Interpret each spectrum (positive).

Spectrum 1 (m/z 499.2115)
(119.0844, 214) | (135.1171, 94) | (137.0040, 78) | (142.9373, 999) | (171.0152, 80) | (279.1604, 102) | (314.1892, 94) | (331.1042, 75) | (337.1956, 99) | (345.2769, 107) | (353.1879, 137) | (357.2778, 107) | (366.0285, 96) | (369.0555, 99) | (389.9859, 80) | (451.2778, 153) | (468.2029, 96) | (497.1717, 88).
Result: Fragments with one fitting formula: 135.1171 C10H15+, 119.0844 C9H11+. Eluted at 282 s.

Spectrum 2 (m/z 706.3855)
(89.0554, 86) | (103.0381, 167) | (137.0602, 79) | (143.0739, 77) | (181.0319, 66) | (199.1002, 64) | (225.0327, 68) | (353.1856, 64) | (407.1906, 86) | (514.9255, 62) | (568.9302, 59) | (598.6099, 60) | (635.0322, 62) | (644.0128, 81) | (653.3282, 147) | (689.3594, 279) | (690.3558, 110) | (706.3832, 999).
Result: Neutral losses: NH3 to 689.3594. Fragments with one fitting formula: 137.0602 C8H9O2+, 103.0381 C4H7O3+. Eluted at 193 s.

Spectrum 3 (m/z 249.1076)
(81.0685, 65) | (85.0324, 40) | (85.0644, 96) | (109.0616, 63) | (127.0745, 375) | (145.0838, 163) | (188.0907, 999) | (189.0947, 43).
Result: Formula candidates: C9H17N2O6+ (52% of fragment height). Eluted at 133 s.

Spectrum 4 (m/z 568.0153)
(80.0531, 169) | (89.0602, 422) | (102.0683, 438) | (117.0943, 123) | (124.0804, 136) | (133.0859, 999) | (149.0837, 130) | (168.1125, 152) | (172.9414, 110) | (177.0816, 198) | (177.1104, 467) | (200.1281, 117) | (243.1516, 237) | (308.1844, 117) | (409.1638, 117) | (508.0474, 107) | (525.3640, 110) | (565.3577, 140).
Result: Fragments with one fitting formula: 133.0859 C6H13O3+, 89.0602 C4H9O2+. Eluted at 269 s.

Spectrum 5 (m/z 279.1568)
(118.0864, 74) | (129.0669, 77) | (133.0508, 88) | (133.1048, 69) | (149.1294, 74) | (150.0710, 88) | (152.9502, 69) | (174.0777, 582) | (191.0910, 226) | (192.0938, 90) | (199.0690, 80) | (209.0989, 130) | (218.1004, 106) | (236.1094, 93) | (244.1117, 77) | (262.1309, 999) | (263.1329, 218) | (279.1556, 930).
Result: Neutral losses: NH3 to 262.1309. Fragments with one fitting formula: 118.0864 C5H12NO2+. Eluted at 131 s.

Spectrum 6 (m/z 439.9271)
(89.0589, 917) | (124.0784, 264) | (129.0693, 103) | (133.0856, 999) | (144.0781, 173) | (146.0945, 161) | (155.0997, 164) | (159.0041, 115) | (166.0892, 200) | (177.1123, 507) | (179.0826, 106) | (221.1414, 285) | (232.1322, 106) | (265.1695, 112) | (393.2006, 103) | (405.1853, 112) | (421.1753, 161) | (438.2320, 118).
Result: Fragments with one fitting formula: 129.0693 C10H9+, 89.0589 C4H9O2+. Eluted at 231 s.

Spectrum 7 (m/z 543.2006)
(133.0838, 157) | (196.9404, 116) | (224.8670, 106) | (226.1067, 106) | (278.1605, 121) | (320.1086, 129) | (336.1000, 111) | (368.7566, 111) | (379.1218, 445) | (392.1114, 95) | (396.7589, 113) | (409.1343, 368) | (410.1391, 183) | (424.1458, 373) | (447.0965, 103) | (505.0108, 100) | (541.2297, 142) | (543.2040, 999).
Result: Unknown. Eluted at 280 s.

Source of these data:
Source: Homo sapiens
Instrument: maXis
Study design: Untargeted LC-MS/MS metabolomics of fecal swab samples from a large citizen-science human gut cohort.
Clinical group: unhealthy (not otherwise specified)
Extract: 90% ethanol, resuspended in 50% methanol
Material: feces
Title: AmericanGut3K dataset
